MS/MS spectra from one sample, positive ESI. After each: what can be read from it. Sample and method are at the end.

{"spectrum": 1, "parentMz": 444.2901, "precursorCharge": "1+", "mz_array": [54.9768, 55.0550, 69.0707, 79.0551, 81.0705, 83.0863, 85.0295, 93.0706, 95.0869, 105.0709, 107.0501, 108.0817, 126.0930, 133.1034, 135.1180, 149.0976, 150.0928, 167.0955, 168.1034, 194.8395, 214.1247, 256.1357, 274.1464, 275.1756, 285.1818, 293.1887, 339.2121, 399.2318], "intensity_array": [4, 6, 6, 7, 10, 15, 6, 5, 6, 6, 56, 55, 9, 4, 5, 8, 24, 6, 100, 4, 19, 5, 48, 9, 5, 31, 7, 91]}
Tentative composition C25H38N3O4+. Confidence 0.57. tR 5.9 min.
Peak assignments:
  55.0550 C4H7+
  69.0707 C5H9+
  79.0551 C6H7+
  81.0705 C6H9+
  83.0863 C6H11+
  85.0295 C4H5O2+
  93.0706 C7H9+
  95.0869 C7H11+
  105.0709 C8H9+
  107.0501 C7H7O+
  108.0817 C7H10N+
  126.0930 C7H12NO+
  133.1034 C10H13+
  135.1180 C10H15+
  149.0976 C10H13O+
  150.0928 C9H12NO+
  168.1034 C9H14NO2+
  214.1247 C14H16NO+
  256.1357 C16H18NO2+
  274.1464 C16H20NO3+
  275.1756 C16H23N2O2+
  285.1818 C14H25N2O4+
  293.1887 C16H25N2O3+
  339.2121 C21H27N2O2+
  399.2318 C23H31N2O4+ (C2H7N lost)

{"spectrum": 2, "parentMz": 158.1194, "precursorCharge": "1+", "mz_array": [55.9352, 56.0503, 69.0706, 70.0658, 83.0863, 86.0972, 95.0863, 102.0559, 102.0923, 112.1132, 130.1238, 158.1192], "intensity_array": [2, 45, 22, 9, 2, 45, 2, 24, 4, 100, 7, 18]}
C8H16NO2+; most likely C8H15NO2 as [M+H]+. No structure assigned. Confidence 0.87. tR 6.0 min.
Peak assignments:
  56.0503 C3H6N+
  69.0706 C5H9+ (C3H7NO2 lost)
  70.0658 C4H8N+ (C4H8O2 lost)
  86.0972 C5H12N+ (C3H4O2 lost)
  102.0559 C4H8NO2+ (C4H8 lost)
  112.1132 C7H14N+ (CH2O2 lost)
  130.1238 C7H16NO+ (CO lost)
  158.1192 C8H16NO2+ (precursor)
Structure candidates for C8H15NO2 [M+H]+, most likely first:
  2-(ethenylamino)-4-methylpentanoic acid, C=CNC(CC(C)C)C(=O)O: 13%
  2-methyl-4-(2-methylpropyl)-1,3-oxazolidin-5-one, CC(C)CC1NC(C)OC1=O: 4%
  something else: 83%

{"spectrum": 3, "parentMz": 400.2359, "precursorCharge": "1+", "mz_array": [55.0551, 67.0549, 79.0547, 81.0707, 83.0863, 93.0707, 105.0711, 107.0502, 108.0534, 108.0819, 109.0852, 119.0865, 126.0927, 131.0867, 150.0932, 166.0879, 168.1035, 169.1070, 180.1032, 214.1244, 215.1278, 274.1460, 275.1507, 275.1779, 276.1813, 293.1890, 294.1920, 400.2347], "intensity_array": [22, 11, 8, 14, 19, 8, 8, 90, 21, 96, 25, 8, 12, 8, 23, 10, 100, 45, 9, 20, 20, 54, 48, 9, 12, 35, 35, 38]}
Small ions: 131.0867 C10H11+, 119.0865 C9H11+, 108.0819 C7H10N+, 105.0711 C8H9+, 93.0707 C7H9+, 83.0863 C6H11+, 81.0707 C6H9+, 67.0549 C5H7+, 55.0551 C4H7+. Formula candidates: C20H34NO7+ (80% of fragment height). tR 5.9 min.

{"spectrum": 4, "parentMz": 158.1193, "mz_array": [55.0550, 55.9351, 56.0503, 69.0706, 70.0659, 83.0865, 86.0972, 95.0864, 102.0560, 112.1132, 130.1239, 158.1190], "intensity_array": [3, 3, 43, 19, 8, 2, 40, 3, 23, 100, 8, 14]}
C8H16NO2+; most likely C8H15NO2 as [M+H]+. No structure assigned. Confidence 0.87. tR 5.8 min.
Peak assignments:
  56.0503 C3H6N+
  69.0706 C5H9+ (C3H7NO2 lost)
  70.0659 C4H8N+ (C4H8O2 lost)
  86.0972 C5H12N+ (C3H4O2 lost)
  102.0560 C4H8NO2+ (C4H8 lost)
  112.1132 C7H14N+ (CH2O2 lost)
  130.1239 C7H16NO+ (CO lost)
  158.1190 C8H16NO2+ (precursor)
Structure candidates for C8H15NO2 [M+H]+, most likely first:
  2-(ethenylamino)-4-methylpentanoic acid, C=CNC(CC(C)C)C(=O)O: 13%
  2-methyl-4-(2-methylpropyl)-1,3-oxazolidin-5-one, CC(C)CC1NC(C)OC1=O: 4%
  something else: 83%

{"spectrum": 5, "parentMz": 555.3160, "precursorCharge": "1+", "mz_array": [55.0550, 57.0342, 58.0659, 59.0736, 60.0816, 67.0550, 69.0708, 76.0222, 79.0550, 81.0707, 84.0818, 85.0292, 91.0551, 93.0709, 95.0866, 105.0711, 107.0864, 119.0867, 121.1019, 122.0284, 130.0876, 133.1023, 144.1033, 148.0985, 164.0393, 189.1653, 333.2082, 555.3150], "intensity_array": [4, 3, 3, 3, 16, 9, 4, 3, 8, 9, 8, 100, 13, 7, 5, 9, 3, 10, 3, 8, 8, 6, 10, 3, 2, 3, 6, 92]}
Small ions: 133.1023 C10H13+, 119.0867 C9H11+, 105.0711 C8H9+, 95.0866 C7H11+, 93.0709 C7H9+, 91.0551 C7H7+, 85.0292 C4H5O2+, 84.0818 C5H10N+, 81.0707 C6H9+, 79.0550 C6H7+, 67.0550 C5H7+, 60.0816 C3H10N+. Possible markers: 85.0292 (the acylcarnitine marker). tR 5.9 min.

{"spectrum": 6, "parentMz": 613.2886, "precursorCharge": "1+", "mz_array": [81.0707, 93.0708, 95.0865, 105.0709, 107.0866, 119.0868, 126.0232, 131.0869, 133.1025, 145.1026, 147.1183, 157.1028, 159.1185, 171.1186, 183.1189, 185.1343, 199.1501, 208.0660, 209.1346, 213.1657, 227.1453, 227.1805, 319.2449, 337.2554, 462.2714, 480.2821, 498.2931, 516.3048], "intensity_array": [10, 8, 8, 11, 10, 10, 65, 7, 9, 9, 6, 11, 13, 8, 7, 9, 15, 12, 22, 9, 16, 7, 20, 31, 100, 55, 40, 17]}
Tentatively 3-Sulfocholyltaurine, CC(CCC(=O)NCCS(=O)(=O)O)C1CCC2C3C(O)CC4CC(OS(=O)(=O)O)CCC4(C)C3CC(O)C12C or a related isomer (C26H45NO10S2, [M+NH4]+). Confidence 0.52. tR 5.8 min.
Peak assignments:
  81.0707 C6H9+
  93.0708 C7H9+
  95.0865 C7H11+
  105.0709 C8H9+
  107.0866 C8H11+
  119.0868 C9H11+
  126.0232 C2H8NO3S+
  131.0869 C10H11+
  133.1025 C10H13+
  145.1026 C11H13+
  147.1183 C11H15+
  157.1028 C12H13+
  159.1185 C12H15+
  171.1186 C13H15+
  183.1189 C14H15+
  185.1343 C14H17+
  199.1501 C15H19+
  208.0660 C7H14NO4S+
  213.1657 C16H21+
  227.1453 C16H19O+
  227.1805 C17H23+
  498.2931 C23H48NO6S2+
  516.3048 C26H46NO7S+ (H3NO3S lost)
Structure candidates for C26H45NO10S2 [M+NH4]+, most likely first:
  3-Sulfocholyltaurine, CC(CCC(=O)NCCS(=O)(=O)O)C1CCC2C3C(O)CC4CC(OS(=O)(=O)O)CCC4(C)C3CC(O)C12C: 26%
  CC(CCC(=O)NCCS(=O)(=O)O)C1CCC2C3C(OS(=O)(=O)O)CC4CC(O)CCC4(C)C3CC(O)C12C: 16%
  something else: 58%

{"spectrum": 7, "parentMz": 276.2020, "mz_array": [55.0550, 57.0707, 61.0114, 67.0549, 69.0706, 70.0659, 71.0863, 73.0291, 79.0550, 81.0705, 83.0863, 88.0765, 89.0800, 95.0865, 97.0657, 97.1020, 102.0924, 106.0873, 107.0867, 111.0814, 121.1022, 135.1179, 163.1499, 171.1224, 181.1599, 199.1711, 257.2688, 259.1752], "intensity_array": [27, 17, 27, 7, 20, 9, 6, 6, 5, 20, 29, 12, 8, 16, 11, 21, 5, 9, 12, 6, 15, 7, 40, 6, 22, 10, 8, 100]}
Tentative composition C14H30NO2S+. This scan alone may not settle the call. Confidence 0.74. tR 6.0 min.
Peak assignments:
  55.0550 C4H7+
  57.0707 C4H9+
  61.0114 C2H5S+
  67.0549 C5H7+
  69.0706 C5H9+
  71.0863 C5H11+
  73.0291 C3H5O2+
  79.0550 C6H7+
  81.0705 C6H9+
  83.0863 C6H11+
  95.0865 C7H11+
  97.0657 C6H9O+
  97.1020 C7H13+
  107.0867 C8H11+
  111.0814 C7H11O+
  121.1022 C9H13+
  135.1179 C10H15+
  163.1499 C12H19+
  171.1224 C10H19S+
  181.1599 C12H21O+ (C2H9NOS lost)
  199.1711 C12H23O2+ (C2H7NS lost)
  259.1752 C14H27O2S+ (NH3 lost)
Structure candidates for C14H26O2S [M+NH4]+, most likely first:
  CCCCCCCCCC1CC(=O)OCCS1 (in silico): 10%
  something else: 90%

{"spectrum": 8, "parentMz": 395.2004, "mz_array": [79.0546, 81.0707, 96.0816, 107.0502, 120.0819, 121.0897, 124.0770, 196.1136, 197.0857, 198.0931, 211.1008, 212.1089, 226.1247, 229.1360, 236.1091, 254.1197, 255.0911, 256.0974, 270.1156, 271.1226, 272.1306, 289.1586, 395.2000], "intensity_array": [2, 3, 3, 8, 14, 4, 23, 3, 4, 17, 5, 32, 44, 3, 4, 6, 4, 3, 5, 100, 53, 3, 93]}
C23H27N2O4+; most likely C23H26N2O4 as [M+H]+. No structure assigned. This scan alone may not settle the call. Confidence 0.72. tR 5.9 min.
Peak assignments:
  107.0502 C7H7O+
  120.0819 C8H10N+
  124.0770 C7H10NO+
  198.0931 C13H12NO+
  212.1089 C14H14NO+
  226.1247 C15H16NO+
  254.1197 C16H16NO2+
  270.1156 C16H16NO3+
  272.1306 C16H18NO3+
  395.2000 C23H27N2O4+ (precursor)

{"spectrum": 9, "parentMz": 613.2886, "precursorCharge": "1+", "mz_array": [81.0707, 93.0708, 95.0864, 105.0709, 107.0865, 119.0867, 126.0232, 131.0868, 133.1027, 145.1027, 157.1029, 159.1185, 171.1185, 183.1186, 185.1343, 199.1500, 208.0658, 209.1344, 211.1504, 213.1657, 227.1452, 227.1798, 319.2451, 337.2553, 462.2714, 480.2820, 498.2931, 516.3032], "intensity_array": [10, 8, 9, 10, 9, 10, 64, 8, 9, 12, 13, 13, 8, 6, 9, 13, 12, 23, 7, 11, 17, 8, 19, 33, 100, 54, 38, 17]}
Tentatively 3-Sulfocholyltaurine, CC(CCC(=O)NCCS(=O)(=O)O)C1CCC2C3C(O)CC4CC(OS(=O)(=O)O)CCC4(C)C3CC(O)C12C or a related isomer (C26H45NO10S2, [M+NH4]+). Confidence 0.52. tR 5.9 min.
Peak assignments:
  81.0707 C6H9+
  93.0708 C7H9+
  95.0864 C7H11+
  105.0709 C8H9+
  107.0865 C8H11+
  119.0867 C9H11+
  126.0232 C2H8NO3S+
  131.0868 C10H11+
  133.1027 C10H13+
  145.1027 C11H13+
  157.1029 C12H13+
  159.1185 C12H15+
  171.1185 C13H15+
  183.1186 C14H15+
  185.1343 C14H17+
  199.1500 C15H19+
  208.0658 C7H14NO4S+
  211.1504 C16H19+
  213.1657 C16H21+
  227.1452 C16H19O+
  227.1798 C17H23+
  498.2931 C23H48NO6S2+
  516.3032 C26H46NO7S+ (H3NO3S lost)
Structure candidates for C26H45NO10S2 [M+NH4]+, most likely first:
  3-Sulfocholyltaurine, CC(CCC(=O)NCCS(=O)(=O)O)C1CCC2C3C(O)CC4CC(OS(=O)(=O)O)CCC4(C)C3CC(O)C12C: 26%
  CC(CCC(=O)NCCS(=O)(=O)O)C1CCC2C3C(OS(=O)(=O)O)CC4CC(O)CCC4(C)C3CC(O)C12C: 16%
  something else: 58%

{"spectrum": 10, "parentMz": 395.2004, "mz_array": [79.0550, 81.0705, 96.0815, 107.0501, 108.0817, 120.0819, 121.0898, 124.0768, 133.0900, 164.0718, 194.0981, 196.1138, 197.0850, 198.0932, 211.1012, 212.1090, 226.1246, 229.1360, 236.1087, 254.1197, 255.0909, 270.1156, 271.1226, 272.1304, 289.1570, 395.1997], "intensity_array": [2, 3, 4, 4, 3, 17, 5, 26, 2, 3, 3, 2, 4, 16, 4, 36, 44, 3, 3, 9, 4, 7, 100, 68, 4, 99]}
C23H27N2O4+; most likely C23H26N2O4 as [M+H]+. No structure assigned. This scan alone may not settle the call. Confidence 0.74. tR 5.8 min.
Peak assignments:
  96.0815 C6H10N+
  120.0819 C8H10N+
  124.0768 C7H10NO+
  198.0932 C13H12NO+
  212.1090 C14H14NO+
  226.1246 C15H16NO+
  254.1197 C16H16NO2+
  270.1156 C16H16NO3+
  272.1304 C16H18NO3+
  289.1570 C16H21N2O3+
  395.1997 C23H27N2O4+ (precursor)

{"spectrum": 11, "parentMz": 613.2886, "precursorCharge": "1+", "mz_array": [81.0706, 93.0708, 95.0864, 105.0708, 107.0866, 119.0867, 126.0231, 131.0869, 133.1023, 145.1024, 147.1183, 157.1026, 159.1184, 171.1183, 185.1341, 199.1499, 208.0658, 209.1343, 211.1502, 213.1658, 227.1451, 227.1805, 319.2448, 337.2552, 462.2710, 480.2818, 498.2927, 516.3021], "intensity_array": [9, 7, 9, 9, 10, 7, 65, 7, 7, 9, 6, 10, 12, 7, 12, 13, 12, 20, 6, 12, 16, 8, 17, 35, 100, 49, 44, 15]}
Tentatively 3-Sulfocholyltaurine, CC(CCC(=O)NCCS(=O)(=O)O)C1CCC2C3C(O)CC4CC(OS(=O)(=O)O)CCC4(C)C3CC(O)C12C or a related isomer (C26H45NO10S2, [M+NH4]+). Confidence 0.52. tR 5.9 min.
Peak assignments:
  81.0706 C6H9+
  93.0708 C7H9+
  95.0864 C7H11+
  105.0708 C8H9+
  107.0866 C8H11+
  119.0867 C9H11+
  126.0231 C2H8NO3S+
  131.0869 C10H11+
  133.1023 C10H13+
  145.1024 C11H13+
  147.1183 C11H15+
  157.1026 C12H13+
  159.1184 C12H15+
  171.1183 C13H15+
  185.1341 C14H17+
  199.1499 C15H19+
  208.0658 C7H14NO4S+
  211.1502 C16H19+
  213.1658 C16H21+
  227.1451 C16H19O+
  227.1805 C17H23+
  498.2927 C23H48NO6S2+
  516.3021 C26H46NO7S+ (H3NO3S lost)
Structure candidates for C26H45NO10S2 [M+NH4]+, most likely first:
  3-Sulfocholyltaurine, CC(CCC(=O)NCCS(=O)(=O)O)C1CCC2C3C(O)CC4CC(OS(=O)(=O)O)CCC4(C)C3CC(O)C12C: 26%
  CC(CCC(=O)NCCS(=O)(=O)O)C1CCC2C3C(OS(=O)(=O)O)CC4CC(O)CCC4(C)C3CC(O)C12C: 16%
  something else: 58%

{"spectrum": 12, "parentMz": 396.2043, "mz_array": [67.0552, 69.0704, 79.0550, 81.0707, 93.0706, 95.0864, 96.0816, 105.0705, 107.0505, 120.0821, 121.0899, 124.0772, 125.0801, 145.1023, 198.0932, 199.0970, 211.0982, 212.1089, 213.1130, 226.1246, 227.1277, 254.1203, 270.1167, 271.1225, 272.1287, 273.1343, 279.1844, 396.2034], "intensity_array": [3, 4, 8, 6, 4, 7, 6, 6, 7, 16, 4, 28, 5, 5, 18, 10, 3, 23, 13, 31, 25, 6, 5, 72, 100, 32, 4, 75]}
Small ions: 120.0821 C8H10N+, 96.0816 C6H10N+, 95.0864 C7H11+, 81.0707 C6H9+, 79.0550 C6H7+. Possible markers: 120.0821 (phenylalanine immonium). tR 5.9 min.

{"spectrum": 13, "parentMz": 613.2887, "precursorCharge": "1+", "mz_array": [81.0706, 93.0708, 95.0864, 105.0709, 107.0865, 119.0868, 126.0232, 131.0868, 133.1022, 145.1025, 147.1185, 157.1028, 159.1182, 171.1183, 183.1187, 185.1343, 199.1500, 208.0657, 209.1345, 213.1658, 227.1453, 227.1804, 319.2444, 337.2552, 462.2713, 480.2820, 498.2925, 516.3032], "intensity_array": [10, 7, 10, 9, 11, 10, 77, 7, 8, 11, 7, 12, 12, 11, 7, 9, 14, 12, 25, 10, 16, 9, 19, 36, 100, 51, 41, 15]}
Tentatively 3-Sulfocholyltaurine, CC(CCC(=O)NCCS(=O)(=O)O)C1CCC2C3C(O)CC4CC(OS(=O)(=O)O)CCC4(C)C3CC(O)C12C or a related isomer (C26H45NO10S2, [M+NH4]+). Confidence 0.52. tR 6.0 min.
Peak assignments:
  81.0706 C6H9+
  93.0708 C7H9+
  95.0864 C7H11+
  105.0709 C8H9+
  107.0865 C8H11+
  119.0868 C9H11+
  126.0232 C2H8NO3S+
  131.0868 C10H11+
  133.1022 C10H13+
  145.1025 C11H13+
  147.1185 C11H15+
  157.1028 C12H13+
  159.1182 C12H15+
  171.1183 C13H15+
  183.1187 C14H15+
  185.1343 C14H17+
  199.1500 C15H19+
  208.0657 C7H14NO4S+
  213.1658 C16H21+
  227.1453 C16H19O+
  227.1804 C17H23+
  498.2925 C23H48NO6S2+
  516.3032 C26H46NO7S+ (H3NO3S lost)
Structure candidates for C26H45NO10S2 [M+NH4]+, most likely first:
  3-Sulfocholyltaurine, CC(CCC(=O)NCCS(=O)(=O)O)C1CCC2C3C(O)CC4CC(OS(=O)(=O)O)CCC4(C)C3CC(O)C12C: 26%
  CC(CCC(=O)NCCS(=O)(=O)O)C1CCC2C3C(OS(=O)(=O)O)CC4CC(O)CCC4(C)C3CC(O)C12C: 16%
  something else: 58%

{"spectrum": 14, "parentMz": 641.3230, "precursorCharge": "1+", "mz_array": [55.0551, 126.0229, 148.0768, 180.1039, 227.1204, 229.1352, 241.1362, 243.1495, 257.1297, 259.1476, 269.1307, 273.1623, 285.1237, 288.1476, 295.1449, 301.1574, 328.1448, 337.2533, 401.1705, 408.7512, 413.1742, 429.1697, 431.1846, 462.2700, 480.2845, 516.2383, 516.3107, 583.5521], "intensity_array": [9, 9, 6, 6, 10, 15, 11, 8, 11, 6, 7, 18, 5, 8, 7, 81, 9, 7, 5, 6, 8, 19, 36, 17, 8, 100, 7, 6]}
Tentative composition C33H45N4O9+. Another ion of the same compound would help confirm this. Confidence 0.53. tR 5.9 min.
Peak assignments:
  55.0551 C4H7+
  148.0768 C9H10NO+
  180.1039 C10H14NO2+
  227.1204 C14H15N2O+
  229.1352 C14H17N2O+
  241.1362 C15H17N2O+
  257.1297 C15H17N2O2+
  259.1476 C15H19N2O2+
  269.1307 C16H17N2O2+
  273.1623 C16H21N2O2+
  288.1476 C13H22NO6+
  301.1574 C17H21N2O3+
  401.1705 C16H25N4O8+
  429.1697 C22H25N2O7+
  516.3107 C28H42N3O6+

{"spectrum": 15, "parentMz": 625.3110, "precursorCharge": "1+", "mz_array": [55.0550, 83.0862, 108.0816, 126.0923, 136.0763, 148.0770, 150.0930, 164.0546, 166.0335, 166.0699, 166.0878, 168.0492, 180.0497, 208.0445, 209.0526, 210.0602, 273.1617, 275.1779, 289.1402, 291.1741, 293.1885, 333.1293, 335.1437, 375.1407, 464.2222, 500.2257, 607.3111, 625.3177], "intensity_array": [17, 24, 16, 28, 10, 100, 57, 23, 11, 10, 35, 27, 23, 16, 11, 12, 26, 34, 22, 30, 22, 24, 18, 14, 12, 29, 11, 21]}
C33H45N4O6S+; most likely C33H44N4O6S as [M+H]+. No structure assigned. Class: Tetrapyrroles and derivatives. Confidence 0.75. tR 5.8 min.
Peak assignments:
  55.0550 C4H7+
  83.0862 C6H11+
  108.0816 C7H10N+
  126.0923 C7H12NO+
  136.0763 C8H10NO+
  148.0770 C9H10NO+
  150.0930 C9H12NO+
  164.0546 C9H10NS+
  166.0335 C8H8NOS+
  166.0699 C9H12NS+
  166.0878 C9H12NO2+
  168.0492 C8H10NOS+
  180.0497 C9H10NOS+
  208.0445 C10H10NO2S+
  210.0602 C10H12NO2S+
  273.1617 C16H21N2O2+
  275.1779 C16H23N2O2+
  293.1885 C16H25N2O3+
  625.3177 C33H45N4O6S+ (precursor)

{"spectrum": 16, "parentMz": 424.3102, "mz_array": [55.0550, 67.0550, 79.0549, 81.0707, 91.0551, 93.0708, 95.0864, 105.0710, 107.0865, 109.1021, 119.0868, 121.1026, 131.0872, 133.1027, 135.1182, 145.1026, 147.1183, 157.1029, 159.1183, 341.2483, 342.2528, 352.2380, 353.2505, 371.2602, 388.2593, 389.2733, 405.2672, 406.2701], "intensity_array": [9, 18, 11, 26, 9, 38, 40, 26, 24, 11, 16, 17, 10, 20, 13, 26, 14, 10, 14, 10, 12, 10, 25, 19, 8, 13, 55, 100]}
C24H42NO5+; most likely C24H38O5 as [M+NH4]+. No structure assigned. Confidence 0.97. tR 6.0 min.
Peak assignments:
  55.0550 C4H7+
  67.0550 C5H7+
  79.0549 C6H7+
  81.0707 C6H9+
  91.0551 C7H7+
  93.0708 C7H9+
  95.0864 C7H11+
  105.0710 C8H9+
  107.0865 C8H11+
  109.1021 C8H13+
  119.0868 C9H11+
  121.1026 C9H13+
  131.0872 C10H11+
  133.1027 C10H13+
  135.1182 C10H15+
  145.1026 C11H13+
  147.1183 C11H15+
  157.1029 C12H13+
  159.1183 C12H15+
  341.2483 C23H33O2+ (CH9NO3 lost)
  353.2505 C24H33O2+ (H9NO3 lost)
  371.2602 C24H35O3+ (2 H2O + NH3 lost)
  389.2733 C24H37O4+ (H2O + NH3 lost)
Structure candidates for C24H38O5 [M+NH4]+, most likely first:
  3-Dehydrocholic acid, CC(CCC(=O)O)C1CCC2C3C(O)CC4CC(=O)CCC4(C)C3CC(O)C12C: 17%
  something else: 83%

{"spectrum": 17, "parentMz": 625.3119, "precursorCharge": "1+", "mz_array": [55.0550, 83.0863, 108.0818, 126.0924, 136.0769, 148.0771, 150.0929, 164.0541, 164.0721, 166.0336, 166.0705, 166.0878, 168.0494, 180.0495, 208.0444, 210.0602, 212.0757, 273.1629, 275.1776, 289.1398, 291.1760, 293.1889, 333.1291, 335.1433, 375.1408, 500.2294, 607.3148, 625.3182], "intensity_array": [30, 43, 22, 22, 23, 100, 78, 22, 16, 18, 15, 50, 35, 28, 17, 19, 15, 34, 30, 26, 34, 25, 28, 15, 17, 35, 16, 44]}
C33H45N4O6S+; most likely C33H44N4O6S as [M+H]+. No structure assigned. Class: Tetrapyrroles and derivatives. Confidence 0.74. tR 5.9 min.
Peak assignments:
  55.0550 C4H7+
  83.0863 C6H11+
  108.0818 C7H10N+
  126.0924 C7H12NO+
  136.0769 C8H10NO+
  148.0771 C9H10NO+
  150.0929 C9H12NO+
  164.0541 C9H10NS+
  164.0721 C9H10NO2+
  166.0336 C8H8NOS+
  166.0705 C9H12NS+
  166.0878 C9H12NO2+
  168.0494 C8H10NOS+
  180.0495 C9H10NOS+
  208.0444 C10H10NO2S+
  210.0602 C10H12NO2S+
  212.0757 C10H14NO2S+
  273.1629 C16H21N2O2+
  275.1776 C16H23N2O2+
  293.1889 C16H25N2O3+
  375.1408 C19H23N2O4S+
  625.3182 C33H45N4O6S+ (precursor)

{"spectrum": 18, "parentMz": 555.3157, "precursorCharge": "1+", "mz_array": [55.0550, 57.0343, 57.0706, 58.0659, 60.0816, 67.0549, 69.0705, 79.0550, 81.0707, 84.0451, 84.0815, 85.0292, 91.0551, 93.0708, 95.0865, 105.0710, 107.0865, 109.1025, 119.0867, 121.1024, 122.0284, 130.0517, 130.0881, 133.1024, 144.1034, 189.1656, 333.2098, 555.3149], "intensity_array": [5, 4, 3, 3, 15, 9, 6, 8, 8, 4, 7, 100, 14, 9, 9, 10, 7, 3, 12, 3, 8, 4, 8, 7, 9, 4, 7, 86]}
Small ions: 133.1024 C10H13+, 119.0867 C9H11+, 107.0865 C8H11+, 105.0710 C8H9+, 95.0865 C7H11+, 93.0708 C7H9+, 91.0551 C7H7+, 85.0292 C4H5O2+, 84.0815 C5H10N+, 81.0707 C6H9+, 79.0550 C6H7+, 69.0705 C5H9+, 67.0549 C5H7+, 60.0816 C3H10N+, 55.0550 C4H7+. Possible markers: 85.0292 (the acylcarnitine marker). tR 6.0 min.

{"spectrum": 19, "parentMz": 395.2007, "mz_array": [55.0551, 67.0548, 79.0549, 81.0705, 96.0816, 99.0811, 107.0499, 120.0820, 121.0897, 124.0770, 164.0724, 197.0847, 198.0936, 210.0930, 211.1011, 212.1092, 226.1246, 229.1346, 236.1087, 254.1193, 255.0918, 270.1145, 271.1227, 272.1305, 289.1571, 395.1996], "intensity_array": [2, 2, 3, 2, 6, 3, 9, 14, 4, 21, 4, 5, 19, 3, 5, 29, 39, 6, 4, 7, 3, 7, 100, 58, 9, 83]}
Tentative composition C23H27N2O4+. This scan alone may not settle the call. Confidence 0.90. tR 6.0 min.
Peak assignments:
  96.0816 C6H10N+
  107.0499 C7H7O+
  120.0820 C8H10N+
  124.0770 C7H10NO+
  198.0936 C13H12NO+
  212.1092 C14H14NO+
  226.1246 C15H16NO+
  229.1346 C14H17N2O+
  254.1193 C16H16NO2+
  270.1145 C16H16NO3+
  272.1305 C16H18NO3+
  289.1571 C16H21N2O3+
  395.1996 C23H27N2O4+ (precursor)

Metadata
Sample origin: Mus musculus
Instrument: Q Exactive
Study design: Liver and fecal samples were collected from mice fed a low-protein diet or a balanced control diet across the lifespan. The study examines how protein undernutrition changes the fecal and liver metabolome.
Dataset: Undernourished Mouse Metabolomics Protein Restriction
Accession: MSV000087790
